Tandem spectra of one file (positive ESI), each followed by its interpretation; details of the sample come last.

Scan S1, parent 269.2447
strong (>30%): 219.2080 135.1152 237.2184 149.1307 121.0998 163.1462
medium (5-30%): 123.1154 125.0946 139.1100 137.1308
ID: Neutral losses: CH4O to 237.2184. A weak lead: FA 16:1 methyl ester, C17H32O2, [M+H]+. Eluted at 630 s.

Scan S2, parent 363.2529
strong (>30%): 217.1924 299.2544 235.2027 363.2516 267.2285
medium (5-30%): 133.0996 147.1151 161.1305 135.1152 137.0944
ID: Tentative composition C19H39O4S+. This ion alone may not settle the call. Eluted at 574 s.

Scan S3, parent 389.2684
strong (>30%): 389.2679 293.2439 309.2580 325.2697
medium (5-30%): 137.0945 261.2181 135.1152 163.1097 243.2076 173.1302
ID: Low-mass fragments fit 173.1302 C13H17+, 163.1097 C11H15O+, 137.0945 C9H13O+, 135.1152 C10H15+. Tentative formulas, best first: C21H41O4S+ (92% of fragment height). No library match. Eluted at 588 s.

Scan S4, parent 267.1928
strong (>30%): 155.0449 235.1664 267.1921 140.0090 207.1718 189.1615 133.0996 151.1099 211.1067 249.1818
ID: Neutral losses: H2O to 249.1818, CH4O to 235.1664, C2H4O2 to 207.1718. Ion formula C16H27O3+; adduct and structure open. Eluted at 561 s.

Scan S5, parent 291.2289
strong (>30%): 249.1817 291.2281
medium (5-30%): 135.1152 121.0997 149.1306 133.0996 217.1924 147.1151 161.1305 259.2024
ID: Neutral losses: C3H6 to 249.1817. Ion formula C19H31O2+; adduct and structure open. This scan alone may not settle the call. Eluted at 616 s.

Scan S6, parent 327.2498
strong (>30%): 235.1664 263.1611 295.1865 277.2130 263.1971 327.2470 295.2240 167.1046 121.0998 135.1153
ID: Neutral losses: CH4O to 295.2240. C19H35O4+; most likely C19H34O4 as [M+H]+. No structure assigned. Eluted at 578 s.

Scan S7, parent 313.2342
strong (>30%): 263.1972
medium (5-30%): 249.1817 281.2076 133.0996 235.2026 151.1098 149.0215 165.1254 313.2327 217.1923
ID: Neutral losses: CH4O to 281.2076. C18H33O4+; most likely C18H32O4 as [M+H]+. No structure assigned. Eluted at 588 s.

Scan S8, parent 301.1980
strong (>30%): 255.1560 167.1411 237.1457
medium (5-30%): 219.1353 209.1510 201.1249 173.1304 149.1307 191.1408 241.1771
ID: Neutral losses: C2H6O to 255.1560. C16H29O5+; most likely C16H28O5 as [M+H]+. No structure assigned. Eluted at 531 s.

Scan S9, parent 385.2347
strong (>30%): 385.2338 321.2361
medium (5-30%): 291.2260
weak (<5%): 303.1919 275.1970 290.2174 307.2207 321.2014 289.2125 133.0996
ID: Tentative composition C19H38NaO4S+. Eluted at 561 s.

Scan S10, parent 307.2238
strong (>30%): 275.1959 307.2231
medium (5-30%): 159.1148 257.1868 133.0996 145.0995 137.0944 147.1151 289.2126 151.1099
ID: Neutral losses: H2O to 289.2126. Ion formula C19H31O3+; adduct and structure open. Eluted at 571 s.

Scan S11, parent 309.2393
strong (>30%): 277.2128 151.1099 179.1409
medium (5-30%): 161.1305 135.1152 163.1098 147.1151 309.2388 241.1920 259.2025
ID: Neutral losses: CH4O to 277.2128. A weak lead: FA 18:3;O methyl ester, C19H32O3, [M+H]+. This scan alone may not settle the call. Eluted at 625 s.

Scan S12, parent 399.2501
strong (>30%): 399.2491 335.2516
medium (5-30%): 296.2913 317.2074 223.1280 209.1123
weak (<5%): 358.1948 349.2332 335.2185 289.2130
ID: Formula: undetermined. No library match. Eluted at 570 s.

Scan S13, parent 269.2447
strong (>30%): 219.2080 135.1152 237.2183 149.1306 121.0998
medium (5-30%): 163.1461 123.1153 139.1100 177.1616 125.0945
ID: Neutral losses: CH4O to 237.2183. A weak lead: FA 16:1 methyl ester, C17H32O2, [M+H]+. Eluted at 618 s.

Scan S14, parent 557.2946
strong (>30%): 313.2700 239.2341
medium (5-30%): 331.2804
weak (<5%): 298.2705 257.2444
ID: A weak lead: SQMG 16:0, C25H48O11S, [M+H]+. Eluted at 553 s.

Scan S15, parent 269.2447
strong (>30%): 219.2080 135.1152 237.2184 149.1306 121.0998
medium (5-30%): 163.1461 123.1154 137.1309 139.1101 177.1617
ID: Neutral losses: CH4O to 237.2184. A weak lead: FA 16:1 methyl ester, C17H32O2, [M+H]+. Eluted at 624 s.

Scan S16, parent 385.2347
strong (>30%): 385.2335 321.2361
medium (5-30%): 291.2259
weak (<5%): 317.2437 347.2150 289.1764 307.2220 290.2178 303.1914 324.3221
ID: Tentative composition C19H38NaO4S+. Eluted at 576 s.

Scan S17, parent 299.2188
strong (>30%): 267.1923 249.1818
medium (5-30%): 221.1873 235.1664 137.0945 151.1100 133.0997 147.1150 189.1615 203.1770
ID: Neutral losses: CH4O to 267.1923. A weak lead: FA 16:2;O2 methyl ester, C17H30O4, [M+H]+. Eluted at 557 s.

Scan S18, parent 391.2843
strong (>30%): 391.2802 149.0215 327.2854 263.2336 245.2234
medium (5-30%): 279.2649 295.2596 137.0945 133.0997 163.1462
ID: Low-mass fragments fit 163.1462 C12H19+, 137.0945 C9H13O+, 133.0997 C10H13+. Tentative formulas, best first: C21H43O4S+ (100% of fragment height). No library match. Eluted at 621 s.

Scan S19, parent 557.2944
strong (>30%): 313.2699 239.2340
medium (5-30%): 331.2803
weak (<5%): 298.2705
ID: A weak lead: SQMG 16:0, C25H48O11S, [M+H]+. Eluted at 559 s.

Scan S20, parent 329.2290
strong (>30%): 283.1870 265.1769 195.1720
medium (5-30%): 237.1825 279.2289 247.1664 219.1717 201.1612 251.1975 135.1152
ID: Neutral losses: C2H6O to 283.1870. C18H33O5+; most likely C18H32O5 as [M+H]+. No structure assigned. Eluted at 575 s.

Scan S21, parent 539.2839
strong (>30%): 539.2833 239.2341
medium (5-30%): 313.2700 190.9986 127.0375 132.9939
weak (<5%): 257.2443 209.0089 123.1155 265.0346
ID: Tentative composition C25H47O10S+. This ion alone may not settle the call. Eluted at 553 s.

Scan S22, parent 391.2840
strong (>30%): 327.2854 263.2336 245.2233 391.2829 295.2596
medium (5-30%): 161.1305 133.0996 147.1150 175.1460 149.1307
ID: Low-mass fragments fit 161.1305 C12H17+, 149.1307 C11H17+, 147.1150 C11H15+, 133.0996 C10H13+. Tentative formulas, best first: C21H43O4S+ (100% of fragment height). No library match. Eluted at 615 s.

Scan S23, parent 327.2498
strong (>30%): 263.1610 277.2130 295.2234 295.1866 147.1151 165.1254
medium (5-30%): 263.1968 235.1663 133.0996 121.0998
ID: Neutral losses: CH4O to 295.2234. C19H35O4+; most likely C19H34O4 as [M+H]+. No structure assigned. Eluted at 571 s.

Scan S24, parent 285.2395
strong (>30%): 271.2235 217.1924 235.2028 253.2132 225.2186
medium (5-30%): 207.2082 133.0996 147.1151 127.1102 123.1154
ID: Neutral losses: CH4O to 253.2132, C2H4O2 to 225.2186. C17H33O3+; most likely C17H32O3 as [M+H]+. No structure assigned. Eluted at 626 s.

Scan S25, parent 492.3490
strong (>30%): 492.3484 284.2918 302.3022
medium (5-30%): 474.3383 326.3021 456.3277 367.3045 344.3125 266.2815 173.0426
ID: Neutral losses: H2O to 474.3383, 2 H2O to 456.3277. Low-mass fragments fit 173.0426 C7H9O5+. Tentative formulas, best first: C25H50NO8+ (100% of fragment height); C26H54NO3S2+ (85% of fragment height). Top candidate: [M+H]+ of C25H49NO8. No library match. Eluted at 522 s.

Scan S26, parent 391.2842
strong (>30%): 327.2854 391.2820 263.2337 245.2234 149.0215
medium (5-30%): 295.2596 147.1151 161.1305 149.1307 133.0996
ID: Low-mass fragments fit 161.1305 C12H17+, 149.1307 C11H17+, 147.1151 C11H15+, 133.0996 C10H13+. Tentative formulas, best first: C21H43O4S+ (100% of fragment height). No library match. Eluted at 608 s.

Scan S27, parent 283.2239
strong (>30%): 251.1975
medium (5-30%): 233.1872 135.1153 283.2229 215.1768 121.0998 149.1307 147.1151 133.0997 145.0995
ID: Neutral losses: CH4O to 251.1975. A weak lead: FA 16:2;O methyl ester, C17H30O3, [M+H]+. Eluted at 532 s.

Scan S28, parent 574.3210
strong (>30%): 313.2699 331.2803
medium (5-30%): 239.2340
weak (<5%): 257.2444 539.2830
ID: A weak lead: SQMG 16:0, C25H48O11S, [M+NH4]+. Eluted at 553 s.

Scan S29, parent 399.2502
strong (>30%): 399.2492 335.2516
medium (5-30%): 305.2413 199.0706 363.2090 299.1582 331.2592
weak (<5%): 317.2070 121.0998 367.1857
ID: Low-mass fragments fit 121.0998 C9H13+. Formula: undetermined. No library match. Eluted at 594 s.

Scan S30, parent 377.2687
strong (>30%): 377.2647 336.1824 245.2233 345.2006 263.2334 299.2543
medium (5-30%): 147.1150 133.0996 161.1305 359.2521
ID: Low-mass fragments fit 161.1305 C12H17+, 147.1150 C11H15+, 133.0996 C10H13+. Formula: undetermined. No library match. Eluted at 576 s.

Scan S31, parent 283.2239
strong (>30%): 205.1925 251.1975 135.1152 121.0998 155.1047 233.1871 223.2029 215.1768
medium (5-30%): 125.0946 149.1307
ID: Neutral losses: CH4O to 251.1975, C2H4O2 to 223.2029. A weak lead: FA 16:2;O methyl ester, C17H30O3, [M+H]+. Eluted at 612 s.

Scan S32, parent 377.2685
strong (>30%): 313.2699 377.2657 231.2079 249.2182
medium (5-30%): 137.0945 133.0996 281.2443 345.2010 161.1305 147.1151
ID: Low-mass fragments fit 161.1305 C12H17+, 147.1151 C11H15+, 137.0945 C9H13O+, 133.0996 C10H13+. Tentative formulas, best first: C20H41O4S+ (84% of fragment height). Top candidate: [M+H]+ of C20H40O4S. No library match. Eluted at 582 s.

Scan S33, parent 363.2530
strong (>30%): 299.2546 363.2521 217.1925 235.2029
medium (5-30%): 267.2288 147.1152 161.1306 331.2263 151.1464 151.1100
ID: Neutral losses: CH4O to 331.2263. Tentative composition C19H39O4S+. This ion alone may not settle the call. Eluted at 568 s.

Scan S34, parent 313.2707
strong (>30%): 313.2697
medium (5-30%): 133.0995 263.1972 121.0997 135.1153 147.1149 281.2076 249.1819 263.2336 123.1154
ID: Tentative composition C19H37O3+. This scan alone may not settle the call. Eluted at 561 s.

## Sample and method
Instrument: Orbitrap Fusion
Preparation in this study: Positive mode LC-MS/MS on an Orbitrap Fusion; MS2 acquisition.
Method: positive mode, MS2, Orbitrap Fusion
Title: DOM Interlab-LCMS 2021 - lab20
Tags: Marine DOM, algal extracts, interlab study
Repository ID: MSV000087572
